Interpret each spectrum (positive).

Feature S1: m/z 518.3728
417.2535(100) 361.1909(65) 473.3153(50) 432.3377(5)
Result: No confident match or formula. tR 34.6 min.

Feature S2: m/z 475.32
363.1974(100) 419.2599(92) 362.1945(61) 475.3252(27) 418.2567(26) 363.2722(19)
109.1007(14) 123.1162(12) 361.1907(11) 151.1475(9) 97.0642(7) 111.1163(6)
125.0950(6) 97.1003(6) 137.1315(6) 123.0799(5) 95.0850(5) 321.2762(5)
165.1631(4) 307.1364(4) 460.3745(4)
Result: Low-mass fragments fit 151.1475 C11H19+, 137.1315 C10H17+, 123.1162 C9H15+, 123.0799 C8H11O+, 111.1163 C8H15+, 109.1007 C8H13+, 97.1003 C7H13+, 97.0642 C6H9O+, 95.0850 C7H11+. tR 34.7 min.

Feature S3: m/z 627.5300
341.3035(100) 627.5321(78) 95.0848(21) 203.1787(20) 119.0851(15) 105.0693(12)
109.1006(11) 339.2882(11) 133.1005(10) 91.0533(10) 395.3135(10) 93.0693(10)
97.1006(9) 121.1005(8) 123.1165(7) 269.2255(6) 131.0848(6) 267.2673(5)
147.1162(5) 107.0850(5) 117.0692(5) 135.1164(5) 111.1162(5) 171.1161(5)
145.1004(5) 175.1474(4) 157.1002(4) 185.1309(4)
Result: Low-mass fragments fit 147.1162 C11H15+, 135.1164 C10H15+, 133.1005 C10H13+, 131.0848 C10H11+, 123.1165 C9H15+, 121.1005 C9H13+, 119.0851 C9H11+, 117.0692 C9H9+, 109.1006 C8H13+, 107.0850 C8H11+, 105.0693 C8H9+, 97.1006 C7H13+, 95.0848 C7H11+, 93.0693 C7H9+, 91.0533 C7H7+. tR 34.8 min.

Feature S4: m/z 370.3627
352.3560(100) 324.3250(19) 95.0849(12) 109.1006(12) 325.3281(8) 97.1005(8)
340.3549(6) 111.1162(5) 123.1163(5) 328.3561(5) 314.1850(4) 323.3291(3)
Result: Low-mass fragments fit 111.1162 C8H15+, 109.1006 C8H13+, 97.1005 C7H13+, 95.0849 C7H11+. tR 34.9 min.

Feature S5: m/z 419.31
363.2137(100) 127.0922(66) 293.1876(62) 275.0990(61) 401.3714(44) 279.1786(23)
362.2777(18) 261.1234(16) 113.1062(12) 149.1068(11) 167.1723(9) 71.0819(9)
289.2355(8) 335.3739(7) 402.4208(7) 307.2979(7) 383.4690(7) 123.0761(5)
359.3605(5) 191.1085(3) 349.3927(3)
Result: Low-mass fragments fit 149.1068 C9H13N2+, 113.1062 C6H13N2+. tR 34.9 min.

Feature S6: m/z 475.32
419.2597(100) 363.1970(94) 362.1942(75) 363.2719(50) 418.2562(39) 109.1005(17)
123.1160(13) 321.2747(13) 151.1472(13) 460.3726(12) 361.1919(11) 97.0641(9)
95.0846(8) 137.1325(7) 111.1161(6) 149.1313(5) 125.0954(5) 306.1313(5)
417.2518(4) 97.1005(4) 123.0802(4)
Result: Low-mass fragments fit 151.1472 C11H19+, 149.1313 C11H17+, 137.1325 C10H17+, 125.0954 C8H13O+, 123.1160 C9H15+, 111.1161 C8H15+, 109.1005 C8H13+, 97.0641 C6H9O+, 95.0846 C7H11+. tR 35.8 min.

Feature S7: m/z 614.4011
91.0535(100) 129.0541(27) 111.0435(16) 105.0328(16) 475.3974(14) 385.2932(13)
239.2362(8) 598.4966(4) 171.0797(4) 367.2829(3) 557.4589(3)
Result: Low-mass fragments fit 129.0541 C6H9O3+, 111.0435 C6H7O2+, 91.0535 C7H7+. Possible markers: 91.0535 (benzyl or tropylium). tR 35.9 min.

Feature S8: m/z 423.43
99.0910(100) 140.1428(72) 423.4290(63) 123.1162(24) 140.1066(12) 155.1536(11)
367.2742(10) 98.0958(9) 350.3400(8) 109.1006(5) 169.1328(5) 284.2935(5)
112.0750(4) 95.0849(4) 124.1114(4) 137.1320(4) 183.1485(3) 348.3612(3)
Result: Low-mass fragments fit 155.1536 C9H19N2+, 140.1428 C9H18N+, 140.1066 C8H14NO+, 123.1162 C9H15+, 109.1006 C8H13+, 99.0910 C5H11N2+, 98.0958 C6H12N+. tR 36.3 min.

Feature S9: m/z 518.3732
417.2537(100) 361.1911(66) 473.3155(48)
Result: No confident match or formula. tR 36.7 min.

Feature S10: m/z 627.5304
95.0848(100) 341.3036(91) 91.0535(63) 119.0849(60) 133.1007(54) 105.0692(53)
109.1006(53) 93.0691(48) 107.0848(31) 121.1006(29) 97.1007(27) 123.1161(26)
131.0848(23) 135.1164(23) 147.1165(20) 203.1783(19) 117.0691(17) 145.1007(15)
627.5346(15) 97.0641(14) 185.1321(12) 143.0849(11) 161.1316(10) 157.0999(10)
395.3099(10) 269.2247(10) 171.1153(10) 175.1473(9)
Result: Low-mass fragments fit 171.1153 C13H15+, 161.1316 C12H17+, 157.0999 C12H13+, 147.1165 C11H15+, 145.1007 C11H13+, 143.0849 C11H11+, 135.1164 C10H15+, 133.1007 C10H13+, 131.0848 C10H11+, 123.1161 C9H15+, 121.1006 C9H13+, 119.0849 C9H11+, 117.0691 C9H9+, 109.1006 C8H13+, 107.0848 C8H11+, 105.0692 C8H9+, 97.1007 C7H13+, 97.0641 C6H9O+, 95.0848 C7H11+, 93.0691 C7H9+, 91.0535 C7H7+. Possible markers: 91.0535 (benzyl or tropylium). tR 36.9 min.

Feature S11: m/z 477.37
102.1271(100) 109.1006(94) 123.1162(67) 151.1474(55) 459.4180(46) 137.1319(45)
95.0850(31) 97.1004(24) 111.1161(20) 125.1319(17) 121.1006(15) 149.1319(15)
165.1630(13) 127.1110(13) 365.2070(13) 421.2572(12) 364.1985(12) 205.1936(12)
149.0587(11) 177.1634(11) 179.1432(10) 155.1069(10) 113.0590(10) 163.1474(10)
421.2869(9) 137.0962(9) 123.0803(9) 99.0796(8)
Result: Low-mass fragments fit 165.1630 C12H21+, 163.1474 C12H19+, 151.1474 C11H19+, 149.1319 C11H17+, 137.1319 C10H17+, 127.1110 C8H15O+, 125.1319 C9H17+, 123.1162 C9H15+, 123.0803 C8H11O+, 121.1006 C9H13+, 113.0590 C6H9O2+, 111.1161 C8H15+, 109.1006 C8H13+, 102.1271 C6H16N+, 97.1004 C7H13+, 95.0850 C7H11+. tR 37.0 min.

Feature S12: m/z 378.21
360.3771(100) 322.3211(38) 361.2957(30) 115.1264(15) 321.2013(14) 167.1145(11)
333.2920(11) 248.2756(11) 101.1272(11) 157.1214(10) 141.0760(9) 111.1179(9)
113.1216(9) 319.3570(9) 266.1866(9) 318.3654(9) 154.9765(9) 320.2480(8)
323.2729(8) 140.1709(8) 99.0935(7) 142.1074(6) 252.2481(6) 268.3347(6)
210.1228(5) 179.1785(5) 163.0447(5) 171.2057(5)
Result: Low-mass fragments fit 157.1214 C9H17O2+, 142.1074 C5H12N5+, 141.0760 C5H9N4O+. tR 37.1 min.

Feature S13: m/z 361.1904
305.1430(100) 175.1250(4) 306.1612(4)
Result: No confident match or formula. tR 37.1 min.

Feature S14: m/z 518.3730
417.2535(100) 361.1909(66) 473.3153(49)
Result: Not annotated. tR 37.8 min.

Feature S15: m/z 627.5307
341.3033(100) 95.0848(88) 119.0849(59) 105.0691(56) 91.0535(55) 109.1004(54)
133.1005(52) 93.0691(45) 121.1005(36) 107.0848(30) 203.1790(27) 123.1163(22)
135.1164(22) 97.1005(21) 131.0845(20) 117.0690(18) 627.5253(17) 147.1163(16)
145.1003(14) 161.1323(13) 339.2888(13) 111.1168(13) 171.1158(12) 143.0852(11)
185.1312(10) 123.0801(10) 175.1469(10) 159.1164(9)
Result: Low-mass fragments fit 171.1158 C13H15+, 161.1323 C12H17+, 159.1164 C12H15+, 147.1163 C11H15+, 145.1003 C11H13+, 143.0852 C11H11+, 135.1164 C10H15+, 133.1005 C10H13+, 131.0845 C10H11+, 123.1163 C9H15+, 123.0801 C8H11O+, 121.1005 C9H13+, 119.0849 C9H11+, 117.0690 C9H9+, 111.1168 C8H15+, 109.1004 C8H13+, 107.0848 C8H11+, 105.0691 C8H9+, 97.1005 C7H13+, 95.0848 C7H11+, 93.0691 C7H9+, 91.0535 C7H7+. Possible markers: 91.0535 (benzyl or tropylium). tR 38.1 min.

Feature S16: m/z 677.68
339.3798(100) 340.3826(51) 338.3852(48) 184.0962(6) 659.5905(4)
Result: Tentative composition C44H87N2O2+. The selected precursor is its M+2 isotope peak. tR 38.6 min.

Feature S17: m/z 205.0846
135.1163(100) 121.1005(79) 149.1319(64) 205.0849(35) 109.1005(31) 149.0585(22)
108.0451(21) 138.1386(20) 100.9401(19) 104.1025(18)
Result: Low-mass fragments fit 121.1005 C9H13+, 109.1005 C8H13+. tR 38.7 min.

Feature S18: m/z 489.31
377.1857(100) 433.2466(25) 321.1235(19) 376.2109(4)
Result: No confident match or formula. tR 38.7 min.

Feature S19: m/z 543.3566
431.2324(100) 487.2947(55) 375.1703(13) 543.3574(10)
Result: No annotation. tR 38.9 min.

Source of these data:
Organism: Homo sapiens
Acquired on: LTQ Orbitrap Velos
Method: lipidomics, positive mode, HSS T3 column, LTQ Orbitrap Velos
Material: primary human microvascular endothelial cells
Treatment: mock infection
Time: 0 h
Extract: MPLEx chloroform phase (lipids)
Title: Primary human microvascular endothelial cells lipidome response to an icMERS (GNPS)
Tags: omics, lipidomics, MERS-CoV
